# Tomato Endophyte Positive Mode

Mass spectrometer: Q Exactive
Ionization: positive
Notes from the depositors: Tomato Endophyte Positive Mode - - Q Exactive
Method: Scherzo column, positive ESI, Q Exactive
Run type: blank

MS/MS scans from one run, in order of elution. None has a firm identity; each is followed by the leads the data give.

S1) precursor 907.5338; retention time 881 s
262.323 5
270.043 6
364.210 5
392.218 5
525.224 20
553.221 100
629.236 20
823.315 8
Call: Best ion formula, uncertain: C55H72N4NaO6+.
Structure candidates for C55H72N4O6 [M+Na]+, most likely first: Pheophytin-b, C=Cc1c(C)c2cc3nc(c4c5[nH]c(cc6nc(cc1[nH]2)C(C=O)=C6CC)c(C)c5C(=O)C4C(=O)OC)C(CCC(=O)OCC=C(C)CCCC(C)CCCC(C)CCCC(C)C)C3C (30%) | something else (70%)
Peak assignments: 629.236 = C35H34N4NaO6+ | 553.221 = C33H30N4NaO3+ | 525.224 = C31H34NaO6+ | 392.218 = C20H30N3O5+ | 364.210 = C18H31NNaO5+

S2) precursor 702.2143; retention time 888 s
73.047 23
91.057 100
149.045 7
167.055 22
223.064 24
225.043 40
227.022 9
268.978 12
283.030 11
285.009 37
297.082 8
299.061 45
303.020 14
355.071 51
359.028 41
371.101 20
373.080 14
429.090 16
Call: Likely siloxane background ion.

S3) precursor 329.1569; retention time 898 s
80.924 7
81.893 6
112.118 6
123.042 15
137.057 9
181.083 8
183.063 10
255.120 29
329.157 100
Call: Best ion formula, uncertain: C14H26NaO7+. This scan alone may not settle the call.
Peak assignments: 329.157 = C14H26NaO7+ (precursor) | 255.120 = C11H20NaO5+ loss of C3H6O2 | 183.063 = C7H12NaO4+ | 137.057 = C6H10NaO2+ | 123.042 = C5H8NaO2+

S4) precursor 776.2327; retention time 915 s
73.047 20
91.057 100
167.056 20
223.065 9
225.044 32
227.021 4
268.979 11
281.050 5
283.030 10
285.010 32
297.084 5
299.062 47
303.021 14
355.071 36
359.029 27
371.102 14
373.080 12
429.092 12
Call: Likely siloxane background ion.

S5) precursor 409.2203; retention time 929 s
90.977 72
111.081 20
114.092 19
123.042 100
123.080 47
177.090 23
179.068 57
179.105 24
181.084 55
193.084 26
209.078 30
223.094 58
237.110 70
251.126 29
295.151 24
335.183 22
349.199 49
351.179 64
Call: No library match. No confident formula. Neutral losses: C2H4O2 to 349.199. Fragments with one fitting formula: 123.080 C8H11O+, 114.092 C6H12NO+, 111.081 C7H11O+.

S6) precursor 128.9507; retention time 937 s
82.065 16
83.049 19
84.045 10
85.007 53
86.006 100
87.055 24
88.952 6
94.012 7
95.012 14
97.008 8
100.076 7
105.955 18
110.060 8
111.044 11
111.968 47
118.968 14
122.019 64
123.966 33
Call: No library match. No confident formula.
